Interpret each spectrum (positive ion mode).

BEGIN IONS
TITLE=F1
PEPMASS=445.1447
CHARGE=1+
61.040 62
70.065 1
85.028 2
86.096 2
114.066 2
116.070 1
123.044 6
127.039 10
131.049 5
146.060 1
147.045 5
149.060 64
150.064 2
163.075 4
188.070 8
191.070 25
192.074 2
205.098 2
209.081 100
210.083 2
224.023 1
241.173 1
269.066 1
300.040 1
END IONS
Tentative formulas, best first: C18H25N2O11+, score 0.82. Top candidate: [M+H]+ of C18H24N2O11. Under C18H25N2O11+: peaks explained: 209.081 C11H13O4+, 191.070 C11H11O3+, 188.070 C11H10NO2+, 149.060 C9H9O2+, 147.045 C9H7O2+, 131.049 C9H7O+, 127.039 C6H7O3+, 123.044 C7H7O2+. Elutes at 1.0 min.

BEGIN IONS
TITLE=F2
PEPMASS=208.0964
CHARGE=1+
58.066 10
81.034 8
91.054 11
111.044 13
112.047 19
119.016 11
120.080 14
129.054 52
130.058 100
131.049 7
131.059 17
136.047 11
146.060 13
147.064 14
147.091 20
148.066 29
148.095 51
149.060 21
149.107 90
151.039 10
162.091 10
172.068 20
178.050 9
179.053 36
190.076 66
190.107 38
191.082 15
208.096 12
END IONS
Ion formula probably C11H14NO3+. Another ion of the same compound would help confirm this. Much of the strong signal is not assigned to this ion. Elutes at 0.9 min.

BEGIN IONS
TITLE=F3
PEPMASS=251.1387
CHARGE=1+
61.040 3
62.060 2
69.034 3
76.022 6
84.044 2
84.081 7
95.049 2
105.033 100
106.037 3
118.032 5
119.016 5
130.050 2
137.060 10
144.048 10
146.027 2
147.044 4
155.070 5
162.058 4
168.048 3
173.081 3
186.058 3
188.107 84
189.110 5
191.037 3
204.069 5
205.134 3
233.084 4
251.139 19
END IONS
[M+H]+ of C13H18N2O3, probably 2-amino-6-(phenylformamido)hexanoic acid, NC(CCCCNC(=O)c1ccccc1)C(=O)O. Likely class: Carboxylic acids and derivatives. Confidence 0.72. Elutes at 0.9 min.
Structure candidates for C13H18N2O3 [M+H]+, most likely first: 2-amino-6-(phenylformamido)hexanoic acid, NC(CCCCNC(=O)c1ccccc1)C(=O)O, p=72% | 6-amino-2-benzamidohexanoic acid, NCCCCC(NC(=O)c1ccccc1)C(=O)O, p=5% | none of these, p=23%
Assigned peaks: m/z 84.081 C5H10N+ | m/z 105.033 C7H5O+ benzoyl | m/z 137.060 C8H9O2+ | m/z 147.044 C9H7O2+ | m/z 155.070 C8H11O3+ (C5H8N2 lost) | m/z 188.107 C12H14NO+ (CH5NO2 lost) | m/z 251.139 precursor

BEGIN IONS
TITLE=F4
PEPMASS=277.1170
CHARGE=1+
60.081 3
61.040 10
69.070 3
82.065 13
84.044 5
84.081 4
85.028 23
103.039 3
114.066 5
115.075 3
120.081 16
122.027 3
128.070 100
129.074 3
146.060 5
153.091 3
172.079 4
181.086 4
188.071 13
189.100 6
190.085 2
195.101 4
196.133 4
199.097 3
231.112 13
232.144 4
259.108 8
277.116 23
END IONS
Ion formula probably C14H17N2O4+. Confidence 0.83. Elutes at 1.1 min.
Assigned peaks: m/z 82.065 C5H8N+ | m/z 84.044 C4H6NO+ | m/z 84.081 C5H10N+ | m/z 85.028 C4H5O2+ | m/z 120.081 C8H10N+ | m/z 128.070 C6H10NO2+ | m/z 146.060 C9H8NO+ | m/z 181.086 C10H13O3+ (C4H4N2O lost) | m/z 188.071 C11H10NO2+ (C3H7NO2 lost) | m/z 231.112 C13H15N2O2+ (CH2O2 lost) | m/z 259.108 C14H15N2O3+ (H2O lost) | m/z 277.116 precursor

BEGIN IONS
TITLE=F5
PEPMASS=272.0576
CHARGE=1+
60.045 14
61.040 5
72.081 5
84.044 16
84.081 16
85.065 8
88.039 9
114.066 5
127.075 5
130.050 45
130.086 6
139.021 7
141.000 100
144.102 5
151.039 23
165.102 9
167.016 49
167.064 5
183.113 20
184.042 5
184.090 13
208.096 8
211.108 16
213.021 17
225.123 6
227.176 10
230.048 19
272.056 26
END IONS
Mass differences fit C2H2O to 230.048. By mass alone: 130.050 C5H8NO3+, 88.039 C3H6NO2+, 85.065 C5H9O+, 84.081 C5H10N+, 84.044 C4H6NO+, 60.045 C2H6NO+. Tentative formulas, best first: C11H14NO5S+, score 0.32. Elutes at 1.0 min.

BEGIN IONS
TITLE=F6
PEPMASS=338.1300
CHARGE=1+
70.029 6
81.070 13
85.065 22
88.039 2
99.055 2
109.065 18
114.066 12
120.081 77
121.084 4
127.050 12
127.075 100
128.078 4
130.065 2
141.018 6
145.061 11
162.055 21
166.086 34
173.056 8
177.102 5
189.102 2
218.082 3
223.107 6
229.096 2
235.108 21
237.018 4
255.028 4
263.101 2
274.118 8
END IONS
By mass alone: 173.056 C6H9N2O4+, 145.061 C5H9N2O3+, 127.075 C7H11O2+, 127.050 C5H7N2O2+, 120.081 C8H10N+, 114.066 C4H8N3O+, 109.065 C7H9O+, 85.065 C5H9O+, 81.070 C6H9+, 70.029 C3H4NO+. Tentative formulas, best first: C10H20N5O8+, score 0.37. Elutes at 1.0 min.

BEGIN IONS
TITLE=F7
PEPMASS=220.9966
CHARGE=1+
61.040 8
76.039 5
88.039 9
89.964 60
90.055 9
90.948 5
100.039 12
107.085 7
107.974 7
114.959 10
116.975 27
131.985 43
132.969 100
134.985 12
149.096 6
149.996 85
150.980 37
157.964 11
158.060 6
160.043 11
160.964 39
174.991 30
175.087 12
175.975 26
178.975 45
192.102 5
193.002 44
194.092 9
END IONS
Likely inorganic or metal-containing ion. Confidence 0.80. Elutes at 1.0 min.

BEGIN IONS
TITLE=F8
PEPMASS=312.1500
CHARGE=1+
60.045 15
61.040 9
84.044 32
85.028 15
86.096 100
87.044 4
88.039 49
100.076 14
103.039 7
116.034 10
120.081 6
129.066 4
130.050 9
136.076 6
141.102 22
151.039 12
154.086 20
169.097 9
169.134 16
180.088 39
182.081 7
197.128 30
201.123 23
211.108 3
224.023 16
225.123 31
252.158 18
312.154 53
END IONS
By mass alone: 169.134 C9H17N2O+, 141.102 C7H13N2O+, 120.081 C8H10N+, 103.039 C4H7O3+, 100.076 C5H10NO+, 88.039 C3H6NO2+, 86.096 C5H12N+, 85.028 C4H5O2+, 84.044 C4H6NO+, 60.045 C2H6NO+. Elutes at 1.1 min.

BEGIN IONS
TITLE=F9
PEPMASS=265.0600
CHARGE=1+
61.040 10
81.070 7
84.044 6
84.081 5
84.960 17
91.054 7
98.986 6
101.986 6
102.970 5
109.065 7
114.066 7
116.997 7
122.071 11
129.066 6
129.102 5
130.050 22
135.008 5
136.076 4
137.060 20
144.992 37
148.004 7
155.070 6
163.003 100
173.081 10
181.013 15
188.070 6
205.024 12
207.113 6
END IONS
By mass alone: 155.070 C8H11O3+, 130.050 C5H8NO3+, 129.066 C5H9N2O2+, 122.071 C6H8N3+, 114.066 C4H8N3O+, 109.065 C7H9O+, 91.054 C7H7+, 84.081 C5H10N+, 84.044 C4H6NO+, 81.070 C6H9+. Elutes at 0.9 min.

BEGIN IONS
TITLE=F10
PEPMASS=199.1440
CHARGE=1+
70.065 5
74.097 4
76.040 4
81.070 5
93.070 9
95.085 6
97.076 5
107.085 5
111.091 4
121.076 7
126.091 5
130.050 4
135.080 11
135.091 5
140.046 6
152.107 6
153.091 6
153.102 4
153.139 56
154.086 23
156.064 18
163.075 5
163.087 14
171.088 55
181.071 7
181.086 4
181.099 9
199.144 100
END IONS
Ion formula C10H19N2O2+; adduct and structure open. Confidence 0.94. Elutes at 0.9 min.
Structure candidates, most likely first: Homoveratrylamine, COc1ccc(CCN)cc1OC as [M+NH4]+, p=30% | 2-(3-cyanopropylamino)-4-methylpentanoic acid, CC(C)CC(NCCCC#N)C(=O)O as [M+H]+, p=15% | none of these, p=55%
Assigned peaks: m/z 70.065 C4H8N+ | m/z 74.097 C4H12N+ | m/z 76.040 C2H6NO2+ | m/z 81.070 C6H9+ | m/z 93.070 C7H9+ | m/z 95.085 C7H11+ | m/z 97.076 C5H9N2+ | m/z 107.085 C8H11+ (C2H8N2O2 lost) | m/z 111.091 C6H11N2+ (C4H8O2 lost) | m/z 121.076 C7H9N2+ (C3H10O2 lost) | m/z 126.091 C7H12NO+ (C3H7NO lost) | m/z 135.080 C9H11O+ (CH8N2O lost) | m/z 135.091 C8H11N2+ (C2H8O2 lost) | m/z 152.107 C9H14NO+ (CH5NO lost) | m/z 153.091 C9H13O2+ (CH6N2 lost) | m/z 153.102 C8H13N2O+ (C2H6O lost) | m/z 153.139 C9H17N2+ (CH2O2 lost) | m/z 154.086 C8H12NO2+ (C2H7N lost) | m/z 199.144 precursor

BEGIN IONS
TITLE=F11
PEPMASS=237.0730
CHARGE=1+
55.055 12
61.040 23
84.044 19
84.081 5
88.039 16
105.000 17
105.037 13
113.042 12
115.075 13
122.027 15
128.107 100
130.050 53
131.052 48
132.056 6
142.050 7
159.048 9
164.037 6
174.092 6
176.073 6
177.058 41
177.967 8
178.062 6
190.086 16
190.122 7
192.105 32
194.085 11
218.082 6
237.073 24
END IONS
Ion formula C10H14NaO5+; adduct and structure open. Another ion of the same compound would help confirm this. Much of the strong signal is not assigned to this ion. Elutes at 1.0 min.

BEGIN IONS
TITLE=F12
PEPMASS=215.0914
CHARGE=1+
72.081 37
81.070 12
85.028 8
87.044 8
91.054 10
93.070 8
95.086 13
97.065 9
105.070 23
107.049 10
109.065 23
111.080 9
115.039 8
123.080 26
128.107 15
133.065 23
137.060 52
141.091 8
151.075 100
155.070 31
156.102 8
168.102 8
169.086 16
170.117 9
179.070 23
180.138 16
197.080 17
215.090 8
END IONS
Likely formula C10H14O5 ([M+H]+, ion C10H15O5+). Confidence 0.79. Elutes at 1.1 min.
Assigned peaks: m/z 81.070 C6H9+ | m/z 85.028 C4H5O2+ | m/z 87.044 C4H7O2+ | m/z 91.054 C7H7+ | m/z 93.070 C7H9+ | m/z 95.086 C7H11+ | m/z 97.065 C6H9O+ | m/z 105.070 C8H9+ | m/z 107.049 C7H7O+ | m/z 109.065 C7H9O+ | m/z 111.080 C7H11O+ | m/z 115.039 C5H7O3+ | m/z 123.080 C8H11O+ (C2H4O4 lost) | m/z 133.065 C9H9O+ (CH6O4 lost) | m/z 137.060 C8H9O2+ (C2H6O3 lost) | m/z 141.091 C8H13O2+ (C2H2O3 lost) | m/z 151.075 C9H11O2+ (CH2O2 + H2O lost) | m/z 155.070 C8H11O3+ (C2H4O2 lost) | m/z 169.086 C9H13O3+ (CH2O2 lost) | m/z 179.070 C10H11O3+ (2 H2O lost) | m/z 197.080 C10H13O4+ (H2O lost) | m/z 215.090 precursor

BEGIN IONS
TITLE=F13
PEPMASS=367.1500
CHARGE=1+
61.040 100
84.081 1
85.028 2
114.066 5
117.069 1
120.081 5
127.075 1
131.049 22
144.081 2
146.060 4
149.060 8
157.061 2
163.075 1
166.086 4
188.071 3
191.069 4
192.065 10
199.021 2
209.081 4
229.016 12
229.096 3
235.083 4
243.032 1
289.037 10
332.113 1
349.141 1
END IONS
Likely formula C17H22N2O7 ([M+H]+, ion C17H23N2O7+). This scan alone may not settle the call. Confidence 0.89. Elutes at 1.0 min.
Assigned peaks: m/z 120.081 C8H10N+ | m/z 131.049 C9H7O+ | m/z 149.060 C9H9O2+ | m/z 192.065 C10H10NO3+ | m/z 209.081 C11H13O4+

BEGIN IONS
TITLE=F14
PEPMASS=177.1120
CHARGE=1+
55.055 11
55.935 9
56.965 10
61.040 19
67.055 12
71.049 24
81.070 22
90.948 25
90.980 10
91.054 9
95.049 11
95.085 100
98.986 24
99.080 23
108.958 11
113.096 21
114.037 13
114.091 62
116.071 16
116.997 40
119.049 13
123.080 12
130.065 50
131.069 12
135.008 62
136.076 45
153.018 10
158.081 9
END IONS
Likely formula C8H16O4 ([M+H]+, ion C8H17O4+). Much of the strong signal is not assigned to this ion. Elutes at 1.0 min.

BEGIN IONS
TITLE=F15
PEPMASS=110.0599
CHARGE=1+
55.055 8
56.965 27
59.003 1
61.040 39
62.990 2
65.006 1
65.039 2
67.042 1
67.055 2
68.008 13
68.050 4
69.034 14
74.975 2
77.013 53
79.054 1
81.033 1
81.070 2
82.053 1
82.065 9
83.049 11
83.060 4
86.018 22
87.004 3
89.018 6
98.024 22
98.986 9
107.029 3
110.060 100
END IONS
Ion formula probably C6H8NO+. Much of the strong signal is not assigned to this ion. Elutes at 0.9 min.

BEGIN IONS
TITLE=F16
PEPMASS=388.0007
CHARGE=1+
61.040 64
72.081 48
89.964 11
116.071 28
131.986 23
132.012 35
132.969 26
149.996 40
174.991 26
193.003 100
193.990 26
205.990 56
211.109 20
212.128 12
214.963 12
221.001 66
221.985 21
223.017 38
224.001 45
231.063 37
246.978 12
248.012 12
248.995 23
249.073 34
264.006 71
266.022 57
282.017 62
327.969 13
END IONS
Reads as iron adduct ion (FeC18H10N3O4+). Confidence 0.78. Elutes at 1.0 min.

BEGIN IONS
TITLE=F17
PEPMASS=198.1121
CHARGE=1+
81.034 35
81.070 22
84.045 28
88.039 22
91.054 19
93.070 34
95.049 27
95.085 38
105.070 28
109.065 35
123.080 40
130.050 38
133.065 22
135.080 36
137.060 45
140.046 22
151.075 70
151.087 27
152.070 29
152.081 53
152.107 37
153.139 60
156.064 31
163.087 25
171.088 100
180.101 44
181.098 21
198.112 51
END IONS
Likely formula C10H15NO3 ([M+H]+, ion C10H16NO3+). Likely class: Carboxylic acids and derivatives. Confidence 0.94. Elutes at 1.0 min.
Assigned peaks: m/z 81.034 C5H5O+ | m/z 81.070 C6H9+ | m/z 84.045 C4H6NO+ | m/z 88.039 C3H6NO2+ | m/z 91.054 C7H7+ | m/z 93.070 C7H9+ | m/z 95.049 C6H7O+ | m/z 95.085 C7H11+ | m/z 105.070 C8H9+ (C2H7NO3 lost) | m/z 109.065 C7H9O+ (C3H7NO2 lost) | m/z 123.080 C8H11O+ (C2H5NO2 lost) | m/z 130.050 C5H8NO3+ (C5H8 lost) | m/z 133.065 C9H9O+ (CH7NO2 lost) | m/z 135.080 C9H11O+ (CH5NO2 lost) | m/z 137.060 C8H9O2+ (C2H7NO lost) | m/z 140.046 C7H8O3+• | m/z 151.075 C9H11O2+ (CH5NO lost) | m/z 152.070 C8H10NO2+ (C2H6O lost) | m/z 152.107 C9H14NO+ (CH2O2 lost) | m/z 156.064 C7H10NO3+ (C3H6 lost) | m/z 180.101 C10H14NO2+ (H2O lost) | m/z 198.112 precursor

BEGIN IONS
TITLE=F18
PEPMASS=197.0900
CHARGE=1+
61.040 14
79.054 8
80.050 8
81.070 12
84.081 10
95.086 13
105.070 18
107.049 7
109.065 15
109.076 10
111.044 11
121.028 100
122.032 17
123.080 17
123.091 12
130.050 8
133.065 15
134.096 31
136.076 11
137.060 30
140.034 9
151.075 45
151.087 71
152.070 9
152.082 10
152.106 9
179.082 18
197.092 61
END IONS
Likely formula C9H12N2O3 ([M+H]+, ion C9H13N2O3+). Confidence 0.82. Elutes at 1.0 min.
Assigned peaks: m/z 79.054 C6H7+ | m/z 80.050 C5H6N+ | m/z 81.070 C6H9+ | m/z 84.081 C5H10N+ | m/z 95.086 C7H11+ | m/z 105.070 C8H9+ (CH4N2O3 lost) | m/z 107.049 C7H7O+ (C2H6N2O2 lost) | m/z 109.065 C7H9O+ (C2H4N2O2 lost) | m/z 109.076 C6H9N2+ (C3H4O3 lost) | m/z 111.044 C6H7O2+ (C3H6N2O lost) | m/z 121.028 C7H5O2+ (C2H8N2O lost) | m/z 123.080 C8H11O+ (CH2N2O2 lost) | m/z 123.091 C7H11N2+ (C2H2O3 lost) | m/z 130.050 C5H8NO3+ (C4H5N lost) | m/z 136.076 C8H10NO+ (CH3NO2 lost) | m/z 137.060 C8H9O2+ (CH4N2O lost) | m/z 140.034 C6H6NO3+ (C3H7N lost) | m/z 151.087 C8H11N2O+ (CH2O2 lost) | m/z 152.070 C8H10NO2+ (CH3NO lost) | m/z 197.092 precursor

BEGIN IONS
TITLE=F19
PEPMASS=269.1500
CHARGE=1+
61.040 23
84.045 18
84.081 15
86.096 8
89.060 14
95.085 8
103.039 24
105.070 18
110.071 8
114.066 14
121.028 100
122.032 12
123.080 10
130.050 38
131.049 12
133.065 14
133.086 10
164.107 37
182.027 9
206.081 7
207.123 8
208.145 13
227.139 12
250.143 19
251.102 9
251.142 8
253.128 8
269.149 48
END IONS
Likely formula C13H20N2O4 ([M+H]+, ion C13H21N2O4+). This scan alone may not settle the call. Confidence 0.72. Elutes at 0.9 min.
Assigned peaks: m/z 84.045 C4H6NO+ | m/z 84.081 C5H10N+ | m/z 86.096 C5H12N+ | m/z 89.060 C4H9O2+ | m/z 95.085 C7H11+ | m/z 103.039 C4H7O3+ | m/z 105.070 C8H9+ | m/z 121.028 C7H5O2+ | m/z 123.080 C8H11O+ | m/z 130.050 C5H8NO3+ | m/z 131.049 C9H7O+ | m/z 133.065 C9H9O+ | m/z 133.086 C6H13O3+ | m/z 164.107 C10H14NO+ | m/z 206.081 C11H12NO3+ (C2H9NO lost) | m/z 227.139 C11H19N2O3+ (C2H2O lost) | m/z 269.149 precursor

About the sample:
Organism: Homo sapiens
MS platform: Q Exactive
Preparation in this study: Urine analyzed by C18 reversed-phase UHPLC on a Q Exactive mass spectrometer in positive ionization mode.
Method: C18 RP-UHPLC positive mode, Q Exactive
Material: urine
Clinical group: healthy
Study: SEED Grants - - Urine
MassIVE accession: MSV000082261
